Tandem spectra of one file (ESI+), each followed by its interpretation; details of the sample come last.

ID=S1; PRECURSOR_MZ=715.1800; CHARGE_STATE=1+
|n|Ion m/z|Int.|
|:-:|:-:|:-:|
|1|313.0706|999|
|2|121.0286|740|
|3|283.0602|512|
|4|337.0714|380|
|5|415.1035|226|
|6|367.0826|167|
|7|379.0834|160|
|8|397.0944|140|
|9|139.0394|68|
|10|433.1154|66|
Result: Formula candidates: C24H35N4O21+ (score 0.12, explains 94%). Low-mass fragments fit 139.0394 C7H7O3+. Eluted at 153 s.

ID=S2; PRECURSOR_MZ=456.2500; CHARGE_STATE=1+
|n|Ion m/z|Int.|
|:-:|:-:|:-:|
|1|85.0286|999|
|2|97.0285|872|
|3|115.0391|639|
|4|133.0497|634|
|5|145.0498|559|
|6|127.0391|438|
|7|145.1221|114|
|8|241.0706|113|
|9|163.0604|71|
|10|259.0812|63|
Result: Formula candidates: C25H34N3O5+ (score 0.74, explains 92%). The first would be C25H33N3O5 as [M+H]+. Assuming C25H34N3O5+: fragment formulas: 163.0604 C6H11O5+, 145.1221 C8H17O2+, 145.0498 C6H9O4+, 133.0497 C5H9O4+, 127.0391 C6H7O3+, 115.0391 C5H7O3+, 97.0285 C5H5O2+, 85.0286 C4H5O2+. Eluted at 170 s.

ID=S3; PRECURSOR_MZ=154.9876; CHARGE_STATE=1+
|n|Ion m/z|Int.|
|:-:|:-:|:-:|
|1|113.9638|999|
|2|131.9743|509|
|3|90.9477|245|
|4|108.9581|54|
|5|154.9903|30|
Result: Likely inorganic or metal-containing ion. Estimated probability 0.80. Eluted at 292 s.

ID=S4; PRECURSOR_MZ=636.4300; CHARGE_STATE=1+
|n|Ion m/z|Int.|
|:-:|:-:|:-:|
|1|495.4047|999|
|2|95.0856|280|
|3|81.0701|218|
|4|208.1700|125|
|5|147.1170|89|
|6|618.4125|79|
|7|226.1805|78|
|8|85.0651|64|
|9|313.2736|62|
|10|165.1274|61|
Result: Formula candidates: C36H62NO6S+ (score 0.30, explains 87%); C32H62NO11+ (score 0.12, explains 87%). Low-mass fragments fit 165.1274 C11H17O+, 147.1170 C11H15+, 95.0856 C7H11+, 85.0651 C5H9O+, 81.0701 C6H9+. Eluted at 340 s.

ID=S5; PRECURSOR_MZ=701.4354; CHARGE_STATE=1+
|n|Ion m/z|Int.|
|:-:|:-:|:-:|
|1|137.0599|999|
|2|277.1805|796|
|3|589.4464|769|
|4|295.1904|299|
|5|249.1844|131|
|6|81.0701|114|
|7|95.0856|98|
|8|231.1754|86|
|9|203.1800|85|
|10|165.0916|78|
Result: Low-mass fragments fit 165.0916 C10H13O2+, 95.0856 C7H11+, 81.0701 C6H9+. Eluted at 347 s.

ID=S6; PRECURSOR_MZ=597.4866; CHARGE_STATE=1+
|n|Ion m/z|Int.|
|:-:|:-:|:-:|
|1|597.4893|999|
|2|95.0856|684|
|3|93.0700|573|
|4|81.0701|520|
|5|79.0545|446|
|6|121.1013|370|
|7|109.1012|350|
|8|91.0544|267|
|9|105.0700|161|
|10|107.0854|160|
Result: Tentative composition C39H65O4+. Eluted at 404 s.
Fragment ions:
79.0545: C6H7+
81.0701: C6H9+
91.0544: C7H7+
93.0700: C7H9+
95.0856: C7H11+
105.0700: C8H9+
107.0854: C8H11+
109.1012: C8H13+
121.1013: C9H13+
597.4893: C39H65O4+ (precursor)

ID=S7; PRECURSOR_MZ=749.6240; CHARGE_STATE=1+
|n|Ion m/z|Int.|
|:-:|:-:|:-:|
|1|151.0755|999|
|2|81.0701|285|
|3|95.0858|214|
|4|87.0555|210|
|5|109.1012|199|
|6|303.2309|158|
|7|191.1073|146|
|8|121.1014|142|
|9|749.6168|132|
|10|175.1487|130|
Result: Tentative composition C53H81O2+. Class: Prenol lipids. Estimated probability 0.76. Eluted at 458 s.
Structure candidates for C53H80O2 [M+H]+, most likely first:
Plastoquinone, CC(C)=CCCC(C)=CCCC(C)=CCCC(C)=CCCC(C)=CCCC(C)=CCCC(C)=CCCC(C)=CCCC(C)=CCC1=CC(=O)C(C)=C(C)C1=O, p=0.23
CC(C)=CCCC(C)=CCCC(C)=CCCC(C)=CCCC(C)=CCCC=C(C)CCC(C)=CCCC(C)=CCCC(C)=CCC1=CC(=O)C(C)=C(C)C1=O, p=0.04
none of these, p=0.73
Fragment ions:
81.0701: C6H9+
95.0858: C7H11+
109.1012: C8H13+
121.1014: C9H13+
151.0755: C9H11O2+
175.1487: C13H19+
191.1073: C12H15O2+
749.6168: C53H81O2+ (precursor)

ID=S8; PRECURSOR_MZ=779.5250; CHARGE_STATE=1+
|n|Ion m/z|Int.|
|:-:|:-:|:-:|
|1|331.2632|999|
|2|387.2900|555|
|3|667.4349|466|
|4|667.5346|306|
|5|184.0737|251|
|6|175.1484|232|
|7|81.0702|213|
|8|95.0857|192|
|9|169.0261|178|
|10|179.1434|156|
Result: Low-mass fragments fit 95.0857 C7H11+, 81.0702 C6H9+. Eluted at 459 s.

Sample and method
Source: Cucumis melo
Mass spectrometer: Q Exactive
Run details: treatment: Pseudomonas 1606 and 3610 together; material: leaf 2
Title: bacterized plants
Keywords: Bacterized plants
